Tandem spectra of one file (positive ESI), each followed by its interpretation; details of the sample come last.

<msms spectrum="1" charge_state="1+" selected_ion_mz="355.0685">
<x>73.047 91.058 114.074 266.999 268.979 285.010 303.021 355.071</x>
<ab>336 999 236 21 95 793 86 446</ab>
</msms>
Likely siloxane background ion. tR 230 s. CE 27.5.

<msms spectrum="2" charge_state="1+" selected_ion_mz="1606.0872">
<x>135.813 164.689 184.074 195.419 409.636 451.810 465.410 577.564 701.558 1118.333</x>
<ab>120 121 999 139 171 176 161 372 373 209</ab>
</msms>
The ion is C90H156N2NaO16P2+. This ion alone may not settle the call. Some main peaks are unassigned, so the spectrum may be mixed. tR 516 s. CE 27.5.

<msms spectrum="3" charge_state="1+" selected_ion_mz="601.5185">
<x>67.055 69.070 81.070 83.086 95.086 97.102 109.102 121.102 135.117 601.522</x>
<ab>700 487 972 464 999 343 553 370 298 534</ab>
<annotation>"C5H7+" "C5H9+" "C6H9+" "C6H11+" "C7H11+" "C7H13+" "C8H13+" "C9H13+" "C10H15+" "precursor"</annotation>
</msms>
Likely formula C39H70O5 ([M+H-H2O]+, ion C39H69O4+). Class: Glycerolipids. tR 489 s. CE 27.5.

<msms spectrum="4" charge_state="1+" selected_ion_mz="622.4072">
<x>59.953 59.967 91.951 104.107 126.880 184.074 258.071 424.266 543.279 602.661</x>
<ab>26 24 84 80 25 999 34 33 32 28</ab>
<annotation>"" "" "" "C5H14NO+" "" "C5H15NO4P+" "" "" "" ""</annotation>
</msms>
Likely the lipid PC 23:1;O (C31H60NO9P, [M+H]+). tR 248 s. CE 27.5.

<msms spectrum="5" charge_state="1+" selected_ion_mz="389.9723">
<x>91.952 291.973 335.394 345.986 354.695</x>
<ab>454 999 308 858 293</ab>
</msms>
Likely inorganic or metal-containing ion. tR 436 s. CE 27.5.

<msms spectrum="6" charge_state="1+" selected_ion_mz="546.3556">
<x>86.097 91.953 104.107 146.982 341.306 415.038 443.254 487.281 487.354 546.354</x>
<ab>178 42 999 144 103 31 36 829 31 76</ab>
<annotation>"C5H12N+" "" "C5H14NO+" "C2H5NaO4P+" "C21H41O3+" "" "" "C23H45NaO7P+ (C3H9N lost)" "" "precursor"</annotation>
</msms>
Likely formula C26H54NO7P ([M+Na]+, ion C26H54NNaO7P+). Class: Glycerophospholipids. A better scan would help confirm this. tR 284 s. CE 27.5.

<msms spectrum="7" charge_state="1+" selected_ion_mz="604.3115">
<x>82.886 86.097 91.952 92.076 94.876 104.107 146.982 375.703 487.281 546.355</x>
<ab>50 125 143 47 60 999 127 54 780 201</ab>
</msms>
Formula: undetermined. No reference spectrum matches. tR 247 s. CE 27.5.

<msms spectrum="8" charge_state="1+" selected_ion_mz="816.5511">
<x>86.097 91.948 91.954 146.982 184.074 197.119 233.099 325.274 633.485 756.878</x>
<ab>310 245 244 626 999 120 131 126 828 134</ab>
<annotation>"C5H12N+" "" "" "C2H5NaO4P+" "" "C11H17O3+" "" "" "" ""</annotation>
</msms>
Ion formula probably C45H80NNaO8P+. The call may need more than this one scan. tR 489 s. CE 27.5.

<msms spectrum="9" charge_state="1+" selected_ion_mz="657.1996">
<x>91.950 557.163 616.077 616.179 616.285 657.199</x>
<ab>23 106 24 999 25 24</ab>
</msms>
Formula: undetermined. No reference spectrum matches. tR 222 s. CE 27.5.

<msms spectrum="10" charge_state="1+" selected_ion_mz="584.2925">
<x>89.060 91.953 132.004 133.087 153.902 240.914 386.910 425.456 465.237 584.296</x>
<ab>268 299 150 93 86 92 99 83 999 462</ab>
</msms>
Formula: undetermined. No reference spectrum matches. tR 247 s. CE 27.5.

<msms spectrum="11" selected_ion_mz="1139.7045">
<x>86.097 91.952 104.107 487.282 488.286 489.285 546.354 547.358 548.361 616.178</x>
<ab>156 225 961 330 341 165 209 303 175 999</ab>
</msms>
Formula: undetermined. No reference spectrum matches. The spectrum may be mixed. tR 243 s. CE 27.5.

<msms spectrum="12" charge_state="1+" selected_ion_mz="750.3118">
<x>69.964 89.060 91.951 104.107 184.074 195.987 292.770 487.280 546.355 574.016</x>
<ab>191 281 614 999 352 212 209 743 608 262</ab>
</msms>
Formula: undetermined. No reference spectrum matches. tR 247 s. CE 27.5.

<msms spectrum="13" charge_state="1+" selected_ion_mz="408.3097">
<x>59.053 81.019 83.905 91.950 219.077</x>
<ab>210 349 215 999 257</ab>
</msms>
Ion formula probably C24H42NO4+. Some main peaks are unassigned, so the spectrum may be mixed. tR 272 s. CE 27.5.

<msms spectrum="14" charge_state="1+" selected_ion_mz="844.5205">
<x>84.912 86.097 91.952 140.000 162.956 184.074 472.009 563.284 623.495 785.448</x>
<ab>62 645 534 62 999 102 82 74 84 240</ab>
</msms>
Neutral losses: C3H9N to 785.448. Formula: undetermined. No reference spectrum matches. tR 513 s. CE 27.5.

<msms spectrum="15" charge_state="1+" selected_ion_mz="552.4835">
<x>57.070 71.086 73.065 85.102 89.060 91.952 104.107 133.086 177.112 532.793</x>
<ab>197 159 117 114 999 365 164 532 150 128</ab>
<annotation>"C4H9+" "C5H11+" "C4H9O+" "C6H13+" "" "" "" "" "" ""</annotation>
</msms>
Tentatively CCCCCCCCCCCCCCCCCCOCCOCCOCCOCCOCCOCCO or a related isomer (C30H62O7, [M+NH4]+). Class: Organooxygen compounds. tR 355 s. CE 27.5.
Chance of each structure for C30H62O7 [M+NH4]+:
  CCCCCCCCCCCCCCCCCCOCCOCCOCCOCCOCCOCCO (62%)
  other (38%)

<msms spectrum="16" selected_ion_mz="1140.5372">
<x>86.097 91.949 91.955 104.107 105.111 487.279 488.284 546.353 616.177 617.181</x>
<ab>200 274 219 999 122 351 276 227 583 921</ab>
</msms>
Formula: undetermined. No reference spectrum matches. tR 243 s. CE 27.5.

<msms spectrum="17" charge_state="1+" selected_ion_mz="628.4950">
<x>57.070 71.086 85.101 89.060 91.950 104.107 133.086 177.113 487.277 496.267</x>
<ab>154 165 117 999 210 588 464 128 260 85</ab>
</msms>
Formula: undetermined. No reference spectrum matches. tR 242 s. CE 27.5.

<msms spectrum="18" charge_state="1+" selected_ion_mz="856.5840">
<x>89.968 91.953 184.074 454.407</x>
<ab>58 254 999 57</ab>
<annotation>"" "" "C5H15NO4P+" "C31H52NO+"</annotation>
</msms>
Ion formula probably C50H83NO8P+. Class: Glycerophospholipids. tR 452 s. CE 27.5.

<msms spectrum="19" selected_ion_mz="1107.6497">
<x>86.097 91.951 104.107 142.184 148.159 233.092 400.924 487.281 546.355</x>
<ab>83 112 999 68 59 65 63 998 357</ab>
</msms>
Formula: undetermined. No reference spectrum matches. tR 243 s. CE 27.5.

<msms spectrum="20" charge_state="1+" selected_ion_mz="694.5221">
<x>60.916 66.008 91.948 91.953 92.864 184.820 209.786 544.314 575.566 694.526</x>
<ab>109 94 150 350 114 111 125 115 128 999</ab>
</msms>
Likely inorganic or metal-containing ion. tR 441 s. CE 27.5.

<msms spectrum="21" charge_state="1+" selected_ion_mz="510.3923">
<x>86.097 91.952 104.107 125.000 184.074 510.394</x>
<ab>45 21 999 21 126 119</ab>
<annotation>"C5H12N+" "" "C5H14NO+" "" "C5H15NO4P+" "precursor"</annotation>
</msms>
Likely the lipid LPC O-18:0 (C26H56NO6P, [M+H]+). tR 268 s. CE 27.5.

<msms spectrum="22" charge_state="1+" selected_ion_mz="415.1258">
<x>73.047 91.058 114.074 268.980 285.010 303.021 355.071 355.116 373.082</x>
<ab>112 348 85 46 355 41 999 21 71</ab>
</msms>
Likely siloxane background ion. tR 232 s. CE 27.5.

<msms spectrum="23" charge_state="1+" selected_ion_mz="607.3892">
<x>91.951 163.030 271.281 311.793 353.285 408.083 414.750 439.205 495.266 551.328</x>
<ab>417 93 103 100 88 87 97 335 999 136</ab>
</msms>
Neutral losses: C4H8 to 551.328. Formula: undetermined. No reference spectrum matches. tR 498 s. CE 27.5.

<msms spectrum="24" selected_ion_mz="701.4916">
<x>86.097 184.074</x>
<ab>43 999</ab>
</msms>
The ion is C36H72NNaO8P+. Class: Glycerophospholipids. The selected precursor is its M+1 isotope peak. The spectrum may be mixed. tR 426 s. CE 27.5.

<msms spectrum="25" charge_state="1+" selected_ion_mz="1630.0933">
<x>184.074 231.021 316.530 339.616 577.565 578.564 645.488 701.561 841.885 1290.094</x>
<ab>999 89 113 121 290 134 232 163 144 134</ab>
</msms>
Ion formula probably C92H156N2NaO16P2+. This ion alone may not settle the call. Some main peaks are unassigned, so the spectrum may be mixed. tR 517 s. CE 27.5.

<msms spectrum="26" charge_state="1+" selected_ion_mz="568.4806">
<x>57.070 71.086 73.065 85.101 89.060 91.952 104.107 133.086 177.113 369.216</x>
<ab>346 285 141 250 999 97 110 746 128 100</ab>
<annotation>"C4H9+" "C5H11+" "C4H9O+" "C6H13+" "" "" "" "" "" ""</annotation>
</msms>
Tentatively CCCCCCCCCCCCCCCCOCCOCCOCCOCCOCCOCCOCCO or a related isomer (C30H62O8, [M+NH4]+). Class: Organooxygen compounds. tR 286 s. CE 27.5.
Chance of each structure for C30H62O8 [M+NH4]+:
  CCCCCCCCCCCCCCCCOCCOCCOCCOCCOCCOCCOCCO (64%)
  other (36%)

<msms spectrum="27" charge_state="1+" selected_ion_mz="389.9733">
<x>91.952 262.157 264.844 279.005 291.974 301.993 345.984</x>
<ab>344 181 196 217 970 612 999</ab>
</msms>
Likely inorganic or metal-containing ion. tR 260 s. CE 27.5.

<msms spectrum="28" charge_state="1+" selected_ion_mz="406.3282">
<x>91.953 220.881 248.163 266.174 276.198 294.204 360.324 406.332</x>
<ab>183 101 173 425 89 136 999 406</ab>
<annotation>"" "" "C13H23NNaO2+ (C10H22O lost)" "C13H25NNaO3+ (C10H20 lost)" "" "C15H29NNaO3+ (C8H16 lost)" "C22H43NNaO+ (CH2O2 lost)" "precursor"</annotation>
</msms>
Ion formula probably C23H45NNaO3+. tR 249 s. CE 27.5.

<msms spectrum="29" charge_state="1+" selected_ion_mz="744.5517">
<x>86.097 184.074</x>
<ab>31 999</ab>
<annotation>"" "C5H15NO4P+"</annotation>
</msms>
Likely formula C41H78NO8P ([M+H]+, ion C41H79NO8P+). Class: Glycerophospholipids. tR 508 s. CE 27.5.

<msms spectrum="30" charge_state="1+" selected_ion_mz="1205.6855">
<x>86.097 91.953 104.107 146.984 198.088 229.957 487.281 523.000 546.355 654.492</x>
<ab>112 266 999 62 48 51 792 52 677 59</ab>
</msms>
Formula: undetermined. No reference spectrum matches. tR 243 s. CE 27.5.

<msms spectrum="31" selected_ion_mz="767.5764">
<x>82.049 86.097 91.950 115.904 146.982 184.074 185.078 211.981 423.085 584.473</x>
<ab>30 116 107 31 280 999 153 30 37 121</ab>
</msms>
The ion is C44H81NO7P+. Class: Glycerophospholipids. The selected precursor is its M+1 isotope peak. The spectrum may be mixed. tR 504 s. CE 27.5.

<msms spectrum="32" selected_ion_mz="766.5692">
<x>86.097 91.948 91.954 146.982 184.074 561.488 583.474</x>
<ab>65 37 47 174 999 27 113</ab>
<annotation>"C5H12N+" "" "" "" "C5H15NO4P+" "" ""</annotation>
</msms>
Ion formula probably C44H81NO7P+. Class: Glycerophospholipids. The spectrum may be mixed. tR 506 s. CE 27.5.

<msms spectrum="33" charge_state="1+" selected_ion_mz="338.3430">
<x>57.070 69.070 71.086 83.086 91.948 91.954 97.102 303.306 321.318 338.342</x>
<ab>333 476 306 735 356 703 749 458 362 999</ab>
<annotation>"C4H9+" "C5H9+" "C5H11+" "C6H11+" "" "" "C7H13+" "C22H39+ (H2O + NH3 lost)" "C22H41O+ (NH3 lost)" "precursor"</annotation>
</msms>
A weak lead: FA 22:1 amide, C22H43NO, [M+H]+. tR 282 s. CE 27.5.

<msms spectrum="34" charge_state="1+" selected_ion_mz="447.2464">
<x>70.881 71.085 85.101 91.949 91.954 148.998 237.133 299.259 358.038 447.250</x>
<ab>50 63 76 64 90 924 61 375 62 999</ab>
<annotation>"" "C5H11+" "C6H13+" "" "" "C2H7NaO4P+" "" "C18H35O3+ (C2H6NaO4P lost)" "" "precursor"</annotation>
</msms>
Ion formula probably C20H41NaO7P+. Class: Glycerophospholipids. tR 232 s. CE 27.5.
Chance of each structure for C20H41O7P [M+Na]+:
  CCC(C)CCCCCCCCCCC(=O)OCC(O)COP(=O)(OC)OC (10%)
  COP(=O)(OC)OCC(O)COC(=O)CCCCCCCCCCCC(C)C (5%)
  other (85%)

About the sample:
MS platform: Thermo Q Exactive Orbitrap
Run type: pooled QC
Sample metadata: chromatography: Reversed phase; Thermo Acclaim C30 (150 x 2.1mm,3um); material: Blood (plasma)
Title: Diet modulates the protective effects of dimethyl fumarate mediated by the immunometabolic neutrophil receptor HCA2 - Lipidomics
